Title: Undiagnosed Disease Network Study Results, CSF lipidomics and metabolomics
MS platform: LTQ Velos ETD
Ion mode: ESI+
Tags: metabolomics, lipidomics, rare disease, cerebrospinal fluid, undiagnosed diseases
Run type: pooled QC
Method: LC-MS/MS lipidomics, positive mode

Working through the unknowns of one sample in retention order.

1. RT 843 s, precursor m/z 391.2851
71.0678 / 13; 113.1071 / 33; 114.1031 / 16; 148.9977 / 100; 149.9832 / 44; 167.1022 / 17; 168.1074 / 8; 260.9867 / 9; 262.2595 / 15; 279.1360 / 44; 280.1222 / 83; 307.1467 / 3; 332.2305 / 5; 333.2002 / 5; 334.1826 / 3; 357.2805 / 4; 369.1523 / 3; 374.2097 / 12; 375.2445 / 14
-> Ion formula probably C24H39O4+. A better scan would help confirm this. Much of the strong signal is not assigned to this ion.

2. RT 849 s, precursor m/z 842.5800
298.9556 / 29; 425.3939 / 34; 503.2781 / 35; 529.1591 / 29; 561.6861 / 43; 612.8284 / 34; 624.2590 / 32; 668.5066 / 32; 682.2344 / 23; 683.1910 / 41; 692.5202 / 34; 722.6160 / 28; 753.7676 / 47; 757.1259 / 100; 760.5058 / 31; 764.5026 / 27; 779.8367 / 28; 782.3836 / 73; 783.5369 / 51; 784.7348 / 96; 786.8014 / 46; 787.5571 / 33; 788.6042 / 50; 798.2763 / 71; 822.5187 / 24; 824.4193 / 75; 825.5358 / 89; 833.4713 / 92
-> Ion formula probably C50H76N5O6+. This ion alone may not settle the call.

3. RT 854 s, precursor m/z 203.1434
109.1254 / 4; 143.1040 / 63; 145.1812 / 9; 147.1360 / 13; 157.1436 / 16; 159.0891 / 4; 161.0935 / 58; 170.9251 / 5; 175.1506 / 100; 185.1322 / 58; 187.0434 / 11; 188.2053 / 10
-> Neutral losses: H2O to 185.1322. Ion formula probably C14H19O+.

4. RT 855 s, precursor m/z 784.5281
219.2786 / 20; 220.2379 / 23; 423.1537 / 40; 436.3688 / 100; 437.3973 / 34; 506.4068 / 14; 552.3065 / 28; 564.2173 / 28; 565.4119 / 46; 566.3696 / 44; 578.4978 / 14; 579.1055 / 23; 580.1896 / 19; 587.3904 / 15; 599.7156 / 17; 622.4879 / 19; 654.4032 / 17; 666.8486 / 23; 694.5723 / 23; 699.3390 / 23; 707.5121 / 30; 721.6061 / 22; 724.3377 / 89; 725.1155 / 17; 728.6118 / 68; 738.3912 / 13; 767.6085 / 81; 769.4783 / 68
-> Ion formula probably C48H70N3O6+. This ion alone may not settle the call.

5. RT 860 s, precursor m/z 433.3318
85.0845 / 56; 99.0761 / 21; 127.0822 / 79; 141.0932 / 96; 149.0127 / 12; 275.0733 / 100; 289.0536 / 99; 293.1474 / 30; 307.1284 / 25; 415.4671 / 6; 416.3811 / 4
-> Ion formula probably C27H45O4+. A better scan would help confirm this. Much of the strong signal is not assigned to this ion.

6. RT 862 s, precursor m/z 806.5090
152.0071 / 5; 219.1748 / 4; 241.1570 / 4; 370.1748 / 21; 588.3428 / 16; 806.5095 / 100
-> Tentatively CC(C)Cc1cc(Cn2c(=O)n(Cc3cc(CC(C)C)c(O)c(C(C)(C)C)c3)c(=O)n(Cc3cc(CC(C)C)c(O)c(C(C)(C)C)c3)c2=O)cc(C(C)(C)C)c1O or a related isomer (C48H69N3O6, [M+Na]+). Likely class: Benzene and substituted derivatives.
Possible structures for C48H69N3O6 [M+Na]+ (probability): Irganox 3114, CC(C)(C)c1cc(Cn2c(=O)n(Cc3cc(C(C)(C)C)c(O)c(C(C)(C)C)c3)c(=O)n(Cc3cc(C(C)(C)C)c(O)c(C(C)(C)C)c3)c2=O)cc(C(C)(C)C)c1O 30%; CC(C)Cc1cc(Cn2c(=O)n(Cc3cc(CC(C)C)c(O)c(C(C)(C)C)c3)c(=O)n(Cc3cc(CC(C)C)c(O)c(C(C)(C)C)c3)c2=O)cc(C(C)(C)C)c1O 3%; not listed 67%

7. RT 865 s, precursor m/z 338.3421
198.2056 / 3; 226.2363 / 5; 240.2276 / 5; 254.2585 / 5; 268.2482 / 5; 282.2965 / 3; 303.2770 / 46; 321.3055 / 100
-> Ion formula probably C22H44NO+. A better scan would help confirm this.

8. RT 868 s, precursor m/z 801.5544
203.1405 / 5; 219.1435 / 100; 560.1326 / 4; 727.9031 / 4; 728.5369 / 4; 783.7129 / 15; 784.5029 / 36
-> Ion formula probably C48H73N4O6+. A better scan would help confirm this.
